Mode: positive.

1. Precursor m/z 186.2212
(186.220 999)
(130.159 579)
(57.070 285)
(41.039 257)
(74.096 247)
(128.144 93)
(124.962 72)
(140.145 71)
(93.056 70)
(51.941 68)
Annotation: Ion formula probably C12H28N+. The call may need more than this one scan. Eluted at 29.5 min.
Peak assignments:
- 41.039 C3H5+ loss of C9H23N
- 57.070 C4H9+ loss of C8H19N
- 74.096 C4H12N+ loss of C8H16
- 128.144 C8H18N+ loss of C4H10
- 130.159 C8H20N+ loss of C4H8
- 186.220 C12H28N+ (precursor)

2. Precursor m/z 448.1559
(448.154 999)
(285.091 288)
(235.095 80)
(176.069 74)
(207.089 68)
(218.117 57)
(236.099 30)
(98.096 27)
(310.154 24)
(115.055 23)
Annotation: Tentatively Aripiprazole, O=C1CCc2ccc(OCCCCN3CCN(c4cccc(Cl)c4Cl)CC3)cc2N1 (C23H27Cl2N3O2, [M+H]+). Class: Diazinanes. Eluted at 30.0 min.
Peak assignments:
- 98.096 C6H12N+
- 115.055 C9H7+
- 207.089 C8H16ClN2O2+
- 218.117 C13H16NO2+
- 285.091 C14H19Cl2N2+ loss of C9H9NO2
- 310.154 C18H20N3O2+ loss of C5H8Cl2
- 448.154 C23H28Cl2N3O2+ (precursor)
Structure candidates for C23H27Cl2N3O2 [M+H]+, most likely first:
- Aripiprazole, O=C1CCc2ccc(OCCCCN3CCN(c4cccc(Cl)c4Cl)CC3)cc2N1 0.58
- none of these 0.42

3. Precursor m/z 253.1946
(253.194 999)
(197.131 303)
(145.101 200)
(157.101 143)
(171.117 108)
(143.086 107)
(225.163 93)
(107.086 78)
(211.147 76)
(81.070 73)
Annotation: Composition C19H25+; not identified further. Another ion of the same compound would help confirm this. Eluted at 31.0 min.
Peak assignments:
- 81.070 C6H9+ loss of C13H16
- 107.086 C8H11+ loss of C11H14
- 143.086 C11H11+ loss of C8H14
- 145.101 C11H13+ loss of C8H12
- 157.101 C12H13+ loss of C7H12
- 171.117 C13H15+ loss of C6H10
- 211.147 C16H19+ loss of C3H6
- 225.163 C17H21+ loss of C2H4
- 253.194 C19H25+ (precursor)

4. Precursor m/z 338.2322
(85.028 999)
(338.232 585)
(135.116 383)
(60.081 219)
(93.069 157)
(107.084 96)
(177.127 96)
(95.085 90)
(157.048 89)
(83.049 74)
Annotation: C19H32NO4+; most likely C19H31NO4 as [M+H]+. No structure assigned. Eluted at 29.6 min.
Peak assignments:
- 60.081 C3H10N+
- 83.049 C5H7O+
- 85.028 C4H5O2+
- 93.069 C7H9+
- 95.085 C7H11+
- 107.084 C8H11+
- 135.116 C10H15+
- 157.048 C7H9O4+ loss of C12H23N
- 177.127 C12H17O+ loss of C7H15NO3
- 338.232 C19H32NO4+ (precursor)

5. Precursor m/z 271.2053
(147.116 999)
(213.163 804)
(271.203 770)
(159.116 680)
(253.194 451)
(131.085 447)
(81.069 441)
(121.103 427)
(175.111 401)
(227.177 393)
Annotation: Precursor loses H2O to 253.194. Small ions: 159.116 C12H15+, 131.085 C10H11+, 81.069 C6H9+. Eluted at 31.8 min.

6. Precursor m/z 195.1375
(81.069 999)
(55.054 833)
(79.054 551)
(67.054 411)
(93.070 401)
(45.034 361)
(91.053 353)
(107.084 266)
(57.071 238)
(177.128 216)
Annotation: Composition C12H19O2+; not identified further. Eluted at 32.1 min.
Peak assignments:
- 45.034 C2H5O+ loss of C10H14O
- 55.054 C4H7+ loss of C8H12O2
- 67.054 C5H7+ loss of C7H12O2
- 79.054 C6H7+ loss of C6H12O2
- 91.053 C7H7+ loss of C5H12O2
- 93.070 C7H9+ loss of C5H10O2
- 177.128 C12H17O+ loss of H2O

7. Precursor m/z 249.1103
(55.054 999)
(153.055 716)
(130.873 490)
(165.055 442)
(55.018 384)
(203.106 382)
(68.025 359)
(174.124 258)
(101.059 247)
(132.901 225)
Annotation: Small ions: 55.054 C4H7+, 55.018 C3H3O+. Eluted at 30.7 min.

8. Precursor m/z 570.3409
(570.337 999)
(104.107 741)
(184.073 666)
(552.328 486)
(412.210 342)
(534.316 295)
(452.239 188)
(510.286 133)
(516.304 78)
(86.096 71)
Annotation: A weak lead: LPC 18:1;O3, C26H52NO10P, [M+H]+. Eluted at 31.2 min.
Peak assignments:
- 86.096 C5H12N+
- 104.107 C5H14NO+
- 184.073 C5H15NO4P+
- 412.210 C17H35NO8P+ loss of C9H18O2
- 452.239 C20H39NO8P+ loss of C6H14O2
- 534.316 C26H49NO8P+ loss of 2 H2O
- 552.328 C26H51NO9P+ loss of H2O
- 570.337 C26H53NO10P+ (precursor)

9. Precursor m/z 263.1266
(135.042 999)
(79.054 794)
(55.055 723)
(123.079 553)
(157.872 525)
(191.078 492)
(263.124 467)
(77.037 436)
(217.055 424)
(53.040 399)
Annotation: Small ions: 79.054 C6H7+, 55.055 C4H7+. Eluted at 29.8 min.

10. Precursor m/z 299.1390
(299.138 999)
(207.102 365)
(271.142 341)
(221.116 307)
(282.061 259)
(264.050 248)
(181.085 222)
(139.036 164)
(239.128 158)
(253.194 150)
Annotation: Ion formula probably C17H19N2O3+. Eluted at 30.5 min.

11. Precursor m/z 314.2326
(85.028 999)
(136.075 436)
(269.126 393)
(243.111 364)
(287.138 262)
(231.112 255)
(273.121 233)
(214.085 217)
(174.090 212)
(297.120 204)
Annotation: Ion formula probably C17H32NO4+. Much of the strong signal is not assigned to this ion. Eluted at 29.7 min.

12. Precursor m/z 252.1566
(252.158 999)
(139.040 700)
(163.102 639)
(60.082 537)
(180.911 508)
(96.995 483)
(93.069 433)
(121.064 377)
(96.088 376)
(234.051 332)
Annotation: No annotation. Eluted at 29.4 min.

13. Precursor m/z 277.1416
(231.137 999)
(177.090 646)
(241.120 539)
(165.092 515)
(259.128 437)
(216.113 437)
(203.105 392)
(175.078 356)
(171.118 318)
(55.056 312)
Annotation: Precursor loses 2 H2O to 241.120, CH2O2 to 231.137. Eluted at 29.9 min.

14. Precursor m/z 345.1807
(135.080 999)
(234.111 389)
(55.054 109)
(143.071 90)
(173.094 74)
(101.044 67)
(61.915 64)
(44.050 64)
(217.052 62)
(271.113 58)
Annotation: C19H25N2O4+; most likely C19H24N2O4 as [M+H]+. No structure assigned. Eluted at 31.4 min.
Peak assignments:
- 44.050 C2H6N+
- 55.054 C4H7+
- 135.080 C9H11O+
- 234.111 C13H16NO3+ loss of C6H9NO

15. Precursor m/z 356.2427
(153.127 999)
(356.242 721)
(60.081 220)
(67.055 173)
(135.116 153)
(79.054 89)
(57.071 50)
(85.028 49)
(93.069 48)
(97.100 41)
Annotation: C19H34NO5+; most likely C19H33NO5 as [M+H]+. No structure assigned. Eluted at 29.4 min.
Peak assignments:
- 57.071 C4H9+
- 60.081 C3H10N+
- 67.055 C5H7+
- 79.054 C6H7+
- 85.028 C4H5O2+
- 93.069 C7H9+
- 97.100 C7H13+
- 135.116 C10H15+
- 153.127 C10H17O+
- 356.242 C19H34NO5+ (precursor)

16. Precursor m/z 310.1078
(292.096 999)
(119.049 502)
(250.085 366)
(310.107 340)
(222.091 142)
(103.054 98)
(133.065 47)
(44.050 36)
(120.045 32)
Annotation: [M+H]+ of C18H15NO4; a weak lead is O=C(O)CCc1nc(-c2ccc(O)cc2)c(-c2ccccc2)o1 or something close to it. Class: Azoles. Eluted at 30.3 min.
Peak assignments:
- 103.054 C8H7+
- 119.049 C8H7O+ loss of C10H9NO3
- 133.065 C9H9O+ loss of C9H7NO3
- 222.091 C15H12NO+ loss of C3H4O3
- 250.085 C16H12NO2+ loss of C2H4O2
- 292.096 C18H14NO3+ loss of H2O
- 310.107 C18H16NO4+ (precursor)
Structure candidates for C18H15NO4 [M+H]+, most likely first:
- O=C(O)CCc1nc(-c2ccc(O)cc2)c(-c2ccccc2)o1 0.33
- O=C(O)CCc1nc(-c2ccccc2)c(-c2ccc(O)cc2)o1 0.11
- none of these 0.56

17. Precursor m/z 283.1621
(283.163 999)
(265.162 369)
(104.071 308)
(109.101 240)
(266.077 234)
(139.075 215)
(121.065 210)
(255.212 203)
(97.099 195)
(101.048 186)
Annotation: Small ions: 109.101 C8H13+, 104.071 C4H10NO2+. Eluted at 30.2 min.

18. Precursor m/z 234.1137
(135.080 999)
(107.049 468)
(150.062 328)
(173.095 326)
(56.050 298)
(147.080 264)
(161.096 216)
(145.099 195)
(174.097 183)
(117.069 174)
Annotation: C13H16NO3+; most likely C13H15NO3 as [M+H]+. No structure assigned. Eluted at 31.3 min.
Peak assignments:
- 56.050 C3H6N+ loss of C10H10O3
- 107.049 C7H7O+ loss of C6H9NO2
- 117.069 C9H9+ loss of C4H7NO3
- 135.080 C9H11O+ loss of C4H5NO2
- 147.080 C10H11O+ loss of C3H5NO2
- 161.096 C11H13O+ loss of C2H3NO2
- 173.095 C12H13O+ loss of CH3NO2

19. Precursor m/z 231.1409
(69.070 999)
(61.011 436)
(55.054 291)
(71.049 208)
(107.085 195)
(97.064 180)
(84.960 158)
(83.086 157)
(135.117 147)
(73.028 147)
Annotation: Composition C12H23O2S+; not identified further. A better scan would help confirm this. Eluted at 29.7 min.
Peak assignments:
- 55.054 C4H7+ loss of C8H16O2S
- 61.011 C2H5S+ loss of C10H18O2
- 69.070 C5H9+ loss of C7H14O2S
- 71.049 C4H7O+ loss of C8H16OS
- 73.028 C3H5O2+ loss of C9H18S
- 83.086 C6H11+ loss of C6H12O2S
- 97.064 C6H9O+ loss of C6H14OS
- 107.085 C8H11+ loss of C4H12O2S
- 135.117 C10H15+ loss of C2H8O2S

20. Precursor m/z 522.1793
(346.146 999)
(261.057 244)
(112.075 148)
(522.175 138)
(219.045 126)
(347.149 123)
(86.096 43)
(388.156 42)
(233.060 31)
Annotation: Ion formula probably C25H32NO9S+. Eluted at 30.2 min.
Peak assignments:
- 86.096 C5H12N+
- 112.075 C6H10NO+
- 261.057 C14H13O3S+
- 346.146 C19H24NO3S+ loss of C6H8O6
- 388.156 C21H26NO4S+ loss of C4H6O5
- 522.175 C25H32NO9S+ (precursor)

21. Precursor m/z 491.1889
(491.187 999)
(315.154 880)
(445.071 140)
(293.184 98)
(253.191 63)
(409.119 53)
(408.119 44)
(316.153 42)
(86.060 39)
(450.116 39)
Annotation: Composition C23H32NaO10+; not identified further. Another ion of the same compound would help confirm this. Eluted at 31.5 min.

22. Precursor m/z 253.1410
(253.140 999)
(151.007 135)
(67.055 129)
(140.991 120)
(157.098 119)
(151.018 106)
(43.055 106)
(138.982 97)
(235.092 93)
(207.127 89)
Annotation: Small ions: 67.055 C5H7+, 43.055 C3H7+. Eluted at 30.7 min.

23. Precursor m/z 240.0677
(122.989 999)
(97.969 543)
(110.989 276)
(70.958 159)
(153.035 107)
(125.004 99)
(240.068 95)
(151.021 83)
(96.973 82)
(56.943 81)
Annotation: Probably not a sample metabolite as such: iron adduct ion, FeC10H18NO2+. Eluted at 32.1 min.

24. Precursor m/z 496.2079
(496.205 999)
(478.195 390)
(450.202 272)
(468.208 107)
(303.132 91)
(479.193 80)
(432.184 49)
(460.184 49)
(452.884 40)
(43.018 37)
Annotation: C26H30N3O7+; most likely C26H29N3O7 as [M+H]+. No structure assigned. Eluted at 29.6 min.
Peak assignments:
- 43.018 C2H3O+
- 303.132 C16H19N2O4+ loss of C10H11NO3
- 450.202 C25H28N3O5+ loss of CH2O2
- 460.184 C26H26N3O5+ loss of 2 H2O
- 478.195 C26H28N3O6+ loss of H2O
- 496.205 C26H30N3O7+ (precursor)

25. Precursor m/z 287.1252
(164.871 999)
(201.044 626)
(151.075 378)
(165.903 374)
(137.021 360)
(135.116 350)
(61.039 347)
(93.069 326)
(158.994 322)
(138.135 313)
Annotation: Ion formula probably C15H20NaO4+. Much of the strong signal is not assigned to this ion. Eluted at 29.3 min.

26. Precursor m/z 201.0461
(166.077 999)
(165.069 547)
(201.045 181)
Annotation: Tentatively 4-Chlorobenzhydrol, OC(c1ccccc1)c1ccc(Cl)cc1 (C13H11ClO, [M+H-H2O]+). Class: Benzene and substituted derivatives. Eluted at 30.7 min.
Peak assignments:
- 165.069 C13H9+ loss of HCl
- 166.077 C13H10+•
- 201.045 C13H10Cl+ (precursor)
Structure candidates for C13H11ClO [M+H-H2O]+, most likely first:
- 4-Chlorobenzhydrol, OC(c1ccccc1)c1ccc(Cl)cc1 0.55
- none of these 0.45

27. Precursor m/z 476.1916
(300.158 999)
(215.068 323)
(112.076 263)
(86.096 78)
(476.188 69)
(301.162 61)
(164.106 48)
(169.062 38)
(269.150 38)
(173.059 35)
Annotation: C24H30NO9+; most likely C24H29NO9 as [M+H]+. No structure assigned. Eluted at 30.8 min.
Peak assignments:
- 86.096 C5H12N+
- 112.076 C6H10NO+
- 164.106 C10H14NO+
- 300.158 C18H22NO3+ loss of C6H8O6
- 476.188 C24H30NO9+ (precursor)

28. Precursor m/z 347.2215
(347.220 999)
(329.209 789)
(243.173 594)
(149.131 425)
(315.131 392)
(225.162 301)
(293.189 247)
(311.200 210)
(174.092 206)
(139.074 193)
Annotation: Composition C21H31O4+; not identified further. Eluted at 30.3 min.

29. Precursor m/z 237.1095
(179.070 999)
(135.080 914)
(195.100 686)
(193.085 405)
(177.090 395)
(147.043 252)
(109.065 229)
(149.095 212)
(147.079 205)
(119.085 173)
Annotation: Small ions: 109.065 C7H9O+. Eluted at 29.2 min.

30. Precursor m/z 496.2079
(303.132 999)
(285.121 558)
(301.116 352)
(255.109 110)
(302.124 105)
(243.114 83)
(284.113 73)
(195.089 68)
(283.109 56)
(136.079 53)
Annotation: Formula candidates: C26H30N3O7+ (score 0.38, explains 85%). Eluted at 30.2 min.

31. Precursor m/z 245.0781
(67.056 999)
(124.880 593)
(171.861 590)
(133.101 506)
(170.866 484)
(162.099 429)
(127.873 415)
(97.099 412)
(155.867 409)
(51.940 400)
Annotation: Small ions: 133.101 C10H13+. Eluted at 30.8 min.

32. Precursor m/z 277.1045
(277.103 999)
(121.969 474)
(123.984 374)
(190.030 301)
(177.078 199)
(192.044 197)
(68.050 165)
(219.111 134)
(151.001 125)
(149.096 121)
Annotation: Small ions: 149.096 C10H13O+, 68.050 C4H6N+. Eluted at 29.2 min.

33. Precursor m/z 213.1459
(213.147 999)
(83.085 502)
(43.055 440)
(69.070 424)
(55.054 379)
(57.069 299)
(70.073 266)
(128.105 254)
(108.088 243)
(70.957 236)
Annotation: Small ions: 83.085 C6H11+, 57.069 C4H9+, 43.055 C3H7+. Eluted at 29.3 min.

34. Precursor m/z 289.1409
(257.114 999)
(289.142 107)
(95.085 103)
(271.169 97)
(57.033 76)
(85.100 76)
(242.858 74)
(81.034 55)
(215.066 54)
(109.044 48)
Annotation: Ion formula probably C15H22NaO4+. Eluted at 31.6 min.
Peak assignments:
- 57.033 C3H5O+
- 81.034 C5H5O+
- 95.085 C7H11+ loss of C8H11NaO4
- 215.066 C11H12NaO3+ loss of C4H10O
- 257.114 C14H18NaO3+ loss of CH4O
- 289.142 C15H22NaO4+ (precursor)

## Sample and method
Organism or sample type: Homo sapiens
Acquired on: 6545 Q-TOF LC/MS
Data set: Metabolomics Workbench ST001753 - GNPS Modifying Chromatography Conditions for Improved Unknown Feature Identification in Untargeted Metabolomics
Tags: GNPS
Repository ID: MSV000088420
